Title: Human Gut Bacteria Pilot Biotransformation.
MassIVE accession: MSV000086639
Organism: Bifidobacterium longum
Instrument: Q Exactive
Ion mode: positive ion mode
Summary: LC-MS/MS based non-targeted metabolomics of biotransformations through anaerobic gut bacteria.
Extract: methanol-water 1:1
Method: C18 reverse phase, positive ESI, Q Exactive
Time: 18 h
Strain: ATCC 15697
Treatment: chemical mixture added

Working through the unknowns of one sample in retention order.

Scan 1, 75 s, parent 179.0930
m/z 61.0116 (7.1) 68.0505 (5.2)(C4H6N+) 69.0458 (5.5)(C3H5N2+) 95.0612 (28.4)(C5H7N2+ (C3H4N2O lost)) 96.0564 (5.2)(C4H6N3+ (C4H5NO lost)) 101.0040 (22.7) 107.9986 (7.4) 110.0722 (7.1)(C5H8N3+ (C3H3NO lost)) 120.0563 (8.6)(C6H6N3+ (C2H5NO lost)) 134.9571 (6.9) 137.0828 (100.0)(C6H9N4+ (C2H2O lost)) 150.9515 (5.7) 151.1235 (6.8) 179.0936 (19.7)(C8H11N4O+ (precursor)).
ID: Ion C8H11N4O+, likely [M+H]+ of C8H10N4O; structure open. Estimated probability 0.88.

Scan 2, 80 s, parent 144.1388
m/z 56.9658 (1.5) 58.0661 (3.5)(C3H8N+ (C5H10O lost)) 61.0114 (1.3) 70.0661 (3.3)(C4H8N+ (C4H10O lost)) 72.0817 (18.2)(C4H10N+ (C4H8O lost)) 74.0974 (5.4)(C4H12N+ (C4H6O lost)) 79.0224 (2.9) 84.0453 (8.2) 84.0818 (1.1)(C5H10N+ (C3H8O lost)) 84.9606 (26.2) 86.0976 (2.5)(C5H12N+ (C3H6O lost)) 98.0609 (9.3) 98.0972 (9.3)(C6H12N+ (C2H6O lost)) 100.1128 (11.5)(C6H14N+ (C2H4O lost)) 101.1163 (1.2) 102.9710 (1.8) 114.1154 (1.2) 115.1193 (3.9) 116.1075 (1.8)(C6H14NO+ (C2H4 lost)) 144.1388 (100.0)(C8H18NO+ (precursor)).
ID: Ion formula C8H18NO+; adduct and structure open. Estimated probability 0.98.
Candidates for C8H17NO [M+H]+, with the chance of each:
  3-(diethylamino)butan-2-one, CCN(CC)C(C)C(C)=O 0.23
  not listed 0.77

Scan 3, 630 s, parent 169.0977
m/z 70.0660 (49.7)(C4H8N+ (C4H5NO2 lost)) 72.0454 (3.3)(C3H6NO+ (C5H7NO lost)) 81.0707 (3.3)(C6H9+ (C2H4N2O2 lost)) 96.0815 (2.0)(C6H10N+ (C2H3NO2 lost)) 98.0607 (17.3)(C5H8NO+ (C3H5NO lost)) 109.0655 (8.1)(C7H9O+ (CH4N2O lost)) 111.0447 (4.5)(C6H7O2+ (C2H6N2 lost)) 123.0810 (6.0) 124.1125 (8.5) 125.1078 (15.6)(C7H13N2+ (CO2 lost)) 127.0760 (2.1)(C7H11O2+ (CH2N2 lost)) 140.1315 (5.4) 141.1029 (4.5)(C7H13N2O+ (CO lost)) 169.0977 (100.0)(C8H13N2O2+ (precursor)).
ID: Tentatively Cyclo(-Ala-Pro), CC1N=C(O)C2CCCN2C1=O (C8H12N2O2, [M+H]+). Class: Carboxylic acids and derivatives. Estimated probability 0.58.
Candidates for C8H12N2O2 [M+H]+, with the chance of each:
  Cyclo(-Ala-Pro), CC1N=C(O)C2CCCN2C1=O 0.58
  not listed 0.42

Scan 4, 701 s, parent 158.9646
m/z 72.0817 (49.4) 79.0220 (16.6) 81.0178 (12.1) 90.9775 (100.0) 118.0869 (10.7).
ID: Unassigned.

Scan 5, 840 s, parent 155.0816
m/z 70.0661 (15.6)(C4H8N+ (C3H3NO2 lost)) 82.0662 (5.5)(C5H8N+ (C2H3NO2 lost)) 96.9604 (1.0) 98.0610 (5.1)(C5H8NO+ (C2H3NO lost)) 99.0926 (3.8)(C5H11N2+ (C2O2 lost)) 127.0872 (14.2)(C6H11N2O+ (CO lost)) 151.8900 (1.1) 155.0820 (100.0)(C7H11N2O2+ (precursor)).
ID: Likely Cyclo-prolylglycine, O=C1NCC(=O)N2CCCC12 or a close isomer (C7H10N2O2, [M+H]+). Estimated probability 0.75.
Candidates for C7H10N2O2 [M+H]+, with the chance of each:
  Cyclo-prolylglycine, O=C1NCC(=O)N2CCCC12 0.46
  not listed 0.54

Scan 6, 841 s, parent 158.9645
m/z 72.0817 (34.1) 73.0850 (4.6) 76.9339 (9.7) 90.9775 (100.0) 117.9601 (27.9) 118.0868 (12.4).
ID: Likely inorganic or metal-containing ion. Estimated probability 0.80.
